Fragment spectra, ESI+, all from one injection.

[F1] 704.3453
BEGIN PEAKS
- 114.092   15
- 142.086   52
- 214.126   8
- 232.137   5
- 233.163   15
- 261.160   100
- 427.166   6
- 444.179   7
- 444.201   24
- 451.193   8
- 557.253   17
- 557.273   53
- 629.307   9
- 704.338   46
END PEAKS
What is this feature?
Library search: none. Formula: undetermined. RT = 15.8 min

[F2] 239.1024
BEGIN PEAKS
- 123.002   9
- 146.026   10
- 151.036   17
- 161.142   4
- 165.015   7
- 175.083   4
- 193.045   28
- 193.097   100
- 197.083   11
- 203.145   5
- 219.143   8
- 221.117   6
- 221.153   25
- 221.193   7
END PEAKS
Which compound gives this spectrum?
Best ion formula, uncertain: C11H15N2O4+. RT = 15.8 min.
Chance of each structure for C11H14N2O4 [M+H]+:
  CC(C)C(NC(=O)c1ccc[nH]c1=O)C(=O)O: 0.35
  none of these: 0.65
Peaks:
  193.097 C10H13N2O2+ (CH2O2 lost)

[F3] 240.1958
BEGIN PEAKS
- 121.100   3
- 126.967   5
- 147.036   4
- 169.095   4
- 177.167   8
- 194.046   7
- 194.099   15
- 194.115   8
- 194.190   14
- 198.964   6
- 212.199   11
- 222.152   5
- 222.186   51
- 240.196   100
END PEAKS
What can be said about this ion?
Likely formula C14H25NO2 ([M+H]+, ion C14H26NO2+). RT = 15.8 min

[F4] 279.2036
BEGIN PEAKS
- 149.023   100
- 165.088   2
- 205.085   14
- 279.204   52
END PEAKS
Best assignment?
Composition C14H28N2NaO2+; not identified further. Another ion of the same compound would help confirm this. RT = 15.8 min

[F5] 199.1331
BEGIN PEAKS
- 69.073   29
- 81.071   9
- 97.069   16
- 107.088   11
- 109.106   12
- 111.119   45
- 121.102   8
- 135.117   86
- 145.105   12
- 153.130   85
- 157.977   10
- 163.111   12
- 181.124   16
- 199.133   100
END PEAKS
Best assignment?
Composition C11H19O3+; not identified further. Another ion of the same compound would help confirm this. RT = 15.8 min

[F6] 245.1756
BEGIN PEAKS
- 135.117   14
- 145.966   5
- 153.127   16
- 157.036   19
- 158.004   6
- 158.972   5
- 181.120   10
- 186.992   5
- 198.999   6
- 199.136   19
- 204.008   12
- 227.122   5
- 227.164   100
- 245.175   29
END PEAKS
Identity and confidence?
Best ion formula, uncertain: C13H25O4+. Another ion of the same compound would help confirm this. RT = 15.8 min.
Peaks:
  135.117 C10H15+
  153.127 C10H17O+ (C3H8O3 lost)
  227.164 C13H23O3+ (H2O lost)
  245.175 C13H25O4+ precursor

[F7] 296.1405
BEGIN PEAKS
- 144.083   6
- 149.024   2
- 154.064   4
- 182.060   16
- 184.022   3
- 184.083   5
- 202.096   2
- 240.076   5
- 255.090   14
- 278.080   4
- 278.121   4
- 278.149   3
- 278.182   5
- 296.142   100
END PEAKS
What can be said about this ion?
Likely formula C17H17N3O2 ([M+H]+, ion C17H18N3O2+). RT = 15.8 min

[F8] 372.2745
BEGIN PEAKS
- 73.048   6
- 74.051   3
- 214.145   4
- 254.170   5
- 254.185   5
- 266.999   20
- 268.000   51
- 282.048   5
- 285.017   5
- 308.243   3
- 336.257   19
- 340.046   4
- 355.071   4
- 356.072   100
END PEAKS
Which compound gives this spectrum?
Best ion formula, uncertain: C20H38NO5+. Much of the strong signal is not assigned to this ion. RT = 15.8 min

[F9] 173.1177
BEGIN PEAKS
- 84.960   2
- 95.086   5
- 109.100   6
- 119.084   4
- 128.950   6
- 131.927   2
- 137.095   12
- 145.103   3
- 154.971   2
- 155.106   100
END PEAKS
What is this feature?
Composition C9H17O3+; not identified further. This scan alone may not settle the call. RT = 15.8 min

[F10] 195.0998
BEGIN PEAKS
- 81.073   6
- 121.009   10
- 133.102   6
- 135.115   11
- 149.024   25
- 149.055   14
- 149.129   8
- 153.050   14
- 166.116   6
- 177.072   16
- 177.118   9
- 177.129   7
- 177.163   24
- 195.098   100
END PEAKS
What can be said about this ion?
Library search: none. Formula: undetermined. RT = 15.8 min

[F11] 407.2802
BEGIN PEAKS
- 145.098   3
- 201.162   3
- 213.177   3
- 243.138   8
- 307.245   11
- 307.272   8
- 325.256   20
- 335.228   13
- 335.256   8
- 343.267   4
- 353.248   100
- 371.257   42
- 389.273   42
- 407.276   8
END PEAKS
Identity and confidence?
[M+H]+ of C24H38O5; best candidate, uncertain: 3-alpha-7-beta-12-keto, CC(CCC(=O)O)C1CCC2C3C(O)CC4CC(O)CCC4(C)C3CC(=O)C12C. Likely class: Steroids and steroid derivatives. This scan alone may not settle the call. RT = 15.8 min.
Chance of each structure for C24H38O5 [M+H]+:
  3-alpha-7-beta-12-keto, CC(CCC(=O)O)C1CCC2C3C(O)CC4CC(O)CCC4(C)C3CC(=O)C12C: 0.59
  3alpha,12beta-Dihydroxy-11-oxo-5beta-cholan-24-oic Acid, CC(CCC(=O)O)C1CCC2C3CCC4CC(O)CCC4(C)C3C(=O)C(O)C12C: 0.04
  3alpha,9alpha-Dihydroxy-11-oxo-5beta-cholan-24-oic Acid, CC(CCC(=O)O)C1CCC2C3CCC4CC(O)CCC4(C)C3(O)C(=O)CC12C: 0.03
  CC(CCC(=O)O)C1CCC2C3C(O)C(=O)C4CC(O)CCC4(C)C3CCC12C: 0.03
  none of these: 0.31
Peaks:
  353.248 C24H33O2+ (3 H2O lost)
  371.257 C24H35O3+ (2 H2O lost)
  407.276 C24H39O5+ precursor

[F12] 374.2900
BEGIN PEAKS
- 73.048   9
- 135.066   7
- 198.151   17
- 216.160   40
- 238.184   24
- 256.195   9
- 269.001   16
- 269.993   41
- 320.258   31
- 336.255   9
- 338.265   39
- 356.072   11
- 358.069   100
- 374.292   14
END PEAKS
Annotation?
Best ion formula, uncertain: C20H40NO5+. Another ion of the same compound would help confirm this. Much of the strong signal is not assigned to this ion. RT = 15.9 min

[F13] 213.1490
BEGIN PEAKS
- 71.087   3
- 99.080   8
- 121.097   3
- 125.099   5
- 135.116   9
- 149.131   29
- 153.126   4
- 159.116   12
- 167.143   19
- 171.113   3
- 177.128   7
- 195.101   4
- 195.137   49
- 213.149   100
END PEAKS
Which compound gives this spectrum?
Composition C12H21O3+; not identified further. This scan alone may not settle the call. RT = 15.9 min

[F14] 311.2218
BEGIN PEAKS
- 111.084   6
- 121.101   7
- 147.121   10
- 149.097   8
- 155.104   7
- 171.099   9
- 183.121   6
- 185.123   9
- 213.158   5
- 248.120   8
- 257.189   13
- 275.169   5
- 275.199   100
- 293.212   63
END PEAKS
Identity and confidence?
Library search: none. Formula: undetermined. Losses from the precursor: H2O to 293.212, 3 H2O to 257.189. Low-mass fragments fit 121.101 C9H13+. RT = 15.9 min

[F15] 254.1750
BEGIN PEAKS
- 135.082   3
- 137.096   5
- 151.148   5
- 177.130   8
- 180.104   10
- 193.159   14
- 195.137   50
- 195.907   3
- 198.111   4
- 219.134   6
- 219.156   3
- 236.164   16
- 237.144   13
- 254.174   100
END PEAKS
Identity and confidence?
Best ion formula, uncertain: C14H24NO3+. This scan alone may not settle the call. RT = 15.9 min

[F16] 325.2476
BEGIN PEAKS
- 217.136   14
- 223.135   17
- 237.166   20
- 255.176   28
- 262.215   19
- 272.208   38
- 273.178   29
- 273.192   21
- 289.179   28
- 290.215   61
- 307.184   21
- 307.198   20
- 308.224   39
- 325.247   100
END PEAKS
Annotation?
Best ion formula, uncertain: C18H33N2O3+. This scan alone may not settle the call. RT = 15.9 min

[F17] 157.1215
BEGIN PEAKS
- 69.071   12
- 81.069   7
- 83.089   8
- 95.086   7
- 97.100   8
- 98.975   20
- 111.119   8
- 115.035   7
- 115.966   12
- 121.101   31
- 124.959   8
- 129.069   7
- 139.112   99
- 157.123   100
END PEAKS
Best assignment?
Likely formula C9H16O2 ([M+H]+, ion C9H17O2+). This scan alone may not settle the call. RT = 15.9 min.
Chance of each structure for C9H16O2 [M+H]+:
  Delta-nonalactone, CCCCC1CCCC(=O)O1: 0.14
  3-Methyl-4-octanolide, CCCCC1OC(=O)CC1C: 0.03
  -Nonanolactone, CCCCCC1CCC(=O)O1: 0.03
  none of these: 0.80
Peaks:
  81.069 C6H9+ (C3H8O2 lost)
  95.086 C7H11+ (C2H6O2 lost)
  97.100 C7H13+ (C2H4O2 lost)
  121.101 C9H13+ (2 H2O lost)
  139.112 C9H15O+ (H2O lost)
  157.123 C9H17O2+ precursor

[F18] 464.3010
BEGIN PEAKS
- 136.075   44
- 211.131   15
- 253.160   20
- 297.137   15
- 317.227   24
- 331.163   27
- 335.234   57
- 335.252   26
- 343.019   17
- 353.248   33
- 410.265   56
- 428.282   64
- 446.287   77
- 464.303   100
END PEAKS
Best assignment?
Likely formula C26H41NO6 ([M+H]+, ion C26H42NO6+). RT = 16.0 min

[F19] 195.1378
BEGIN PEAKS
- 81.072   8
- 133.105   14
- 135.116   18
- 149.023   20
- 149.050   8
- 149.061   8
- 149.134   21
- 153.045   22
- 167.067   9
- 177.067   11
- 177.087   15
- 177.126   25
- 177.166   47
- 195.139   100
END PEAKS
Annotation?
Likely formula C12H18O2 ([M+H]+, ion C12H19O2+). RT = 16.0 min

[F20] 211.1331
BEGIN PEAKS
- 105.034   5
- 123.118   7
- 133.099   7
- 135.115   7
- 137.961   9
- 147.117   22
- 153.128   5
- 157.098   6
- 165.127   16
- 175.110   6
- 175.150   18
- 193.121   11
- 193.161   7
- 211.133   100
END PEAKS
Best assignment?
Composition C12H19O3+; not identified further. RT = 16.0 min

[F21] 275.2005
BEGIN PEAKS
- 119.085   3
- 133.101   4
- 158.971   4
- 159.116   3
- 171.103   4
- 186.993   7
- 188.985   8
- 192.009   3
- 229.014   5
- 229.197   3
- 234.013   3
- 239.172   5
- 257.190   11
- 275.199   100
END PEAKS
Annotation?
Composition C18H27O2+; not identified further. RT = 16.0 min

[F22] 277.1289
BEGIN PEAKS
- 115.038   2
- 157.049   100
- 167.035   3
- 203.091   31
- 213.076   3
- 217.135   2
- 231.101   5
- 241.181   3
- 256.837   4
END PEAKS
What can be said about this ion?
[M+H]+ of C12H20O7, probably Triethyl citrate, CCOC(=O)CC(O)(CC(=O)OCC)C(=O)OCC. RT = 16.0 min.
Chance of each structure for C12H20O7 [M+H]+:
  Triethyl citrate, CCOC(=O)CC(O)(CC(=O)OCC)C(=O)OCC: 0.74
  diethyl 3-hydroxy-3-(2-methoxyacetyl)pentanedioate, CCOC(=O)CC(O)(CC(=O)OCC)C(=O)COC: 0.05
  none of these: 0.21
Peaks:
  157.049 C7H9O4+
  203.091 C9H15O5+ (C3H6O2 lost)

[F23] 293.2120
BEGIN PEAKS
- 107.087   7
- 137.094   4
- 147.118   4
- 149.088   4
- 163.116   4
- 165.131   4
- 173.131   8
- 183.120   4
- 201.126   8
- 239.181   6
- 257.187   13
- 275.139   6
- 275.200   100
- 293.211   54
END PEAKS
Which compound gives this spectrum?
Likely formula C18H28O3 ([M+H]+, ion C18H29O3+). RT = 16.0 min.
Peaks:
  239.181 C18H23+ (3 H2O lost)
  275.200 C18H27O2+ (H2O lost)
  293.211 C18H29O3+ precursor

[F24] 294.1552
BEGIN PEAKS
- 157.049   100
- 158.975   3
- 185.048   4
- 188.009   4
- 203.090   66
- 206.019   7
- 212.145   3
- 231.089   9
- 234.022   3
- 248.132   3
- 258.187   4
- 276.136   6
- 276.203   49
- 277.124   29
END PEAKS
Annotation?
Composition C12H24NO7+; not identified further. This scan alone may not settle the call. RT = 16.0 min

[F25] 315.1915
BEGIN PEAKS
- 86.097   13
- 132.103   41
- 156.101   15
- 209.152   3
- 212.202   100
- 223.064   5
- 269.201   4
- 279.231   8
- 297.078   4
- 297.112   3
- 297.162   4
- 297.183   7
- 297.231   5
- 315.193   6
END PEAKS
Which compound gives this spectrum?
Best ion formula, uncertain: C15H27N2O5+. This scan alone may not settle the call. RT = 16.0 min.
Peaks:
  86.097 C5H12N+
  132.103 C6H14NO2+
  212.202 C13H26NO+
  297.183 C15H25N2O4+ (H2O lost)
  315.193 C15H27N2O5+ precursor

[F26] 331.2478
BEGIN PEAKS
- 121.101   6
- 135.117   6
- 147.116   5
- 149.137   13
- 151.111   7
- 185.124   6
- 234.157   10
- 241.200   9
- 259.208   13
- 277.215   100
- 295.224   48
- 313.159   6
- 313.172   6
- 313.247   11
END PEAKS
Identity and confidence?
Likely formula C18H34O5 ([M+H]+, ion C18H35O5+). RT = 16.0 min

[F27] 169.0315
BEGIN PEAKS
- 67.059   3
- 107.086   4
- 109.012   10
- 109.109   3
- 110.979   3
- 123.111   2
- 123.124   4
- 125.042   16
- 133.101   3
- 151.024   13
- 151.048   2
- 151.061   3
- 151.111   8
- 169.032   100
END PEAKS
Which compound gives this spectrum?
Best ion formula, uncertain: C8H9O2S+. The call may need more than this one scan. RT = 16.0 min

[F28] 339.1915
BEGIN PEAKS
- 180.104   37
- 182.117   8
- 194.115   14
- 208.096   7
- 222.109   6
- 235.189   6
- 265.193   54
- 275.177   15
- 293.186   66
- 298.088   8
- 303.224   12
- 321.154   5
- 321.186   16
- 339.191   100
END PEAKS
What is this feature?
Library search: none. Ranked ion formulas (unconfirmed): C17H27N2O5+ (58% of fragment height). Top candidate: [M+H]+ of C17H26N2O5. If C17H27N2O5+: assigned ions: 293.186 C16H25N2O3+, 275.177 C16H23N2O2+, 265.193 C15H25N2O2+, 208.096 C11H14NO3+, 182.117 C10H16NO2+, 180.104 C10H14NO2+. Losses from the precursor: CH2O2 to 293.186, CH2O2 + H2O to 275.177. RT = 16.0 min

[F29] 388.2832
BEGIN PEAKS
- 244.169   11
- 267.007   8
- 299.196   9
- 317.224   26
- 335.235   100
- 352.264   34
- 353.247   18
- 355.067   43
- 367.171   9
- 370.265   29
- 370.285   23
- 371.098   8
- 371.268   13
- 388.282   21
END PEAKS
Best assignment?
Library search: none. Formula: undetermined. Losses from the precursor: H2O + NH3 to 353.247, 2 H2O to 352.264. RT = 16.0 min

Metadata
Species: Aspergillus sydowii
MS platform: TripleTOF 5600
Study design: Aspergillus sydowii was grown at optimal (1 M) and saturated (5.13 M) NaCl to study the metabolome under hypersaline stress. Culture supernatants were compared with their matching salt media controls without the fungus.
Treatment: 5.13 M NaCl
Material: culture supernatant
Time: 4 days
Method: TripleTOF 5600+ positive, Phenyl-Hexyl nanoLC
Strain: EXF-12860
Data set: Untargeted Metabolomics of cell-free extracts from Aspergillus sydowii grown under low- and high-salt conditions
Tags: untargeted metabolomics, exometabolome, aspergillus
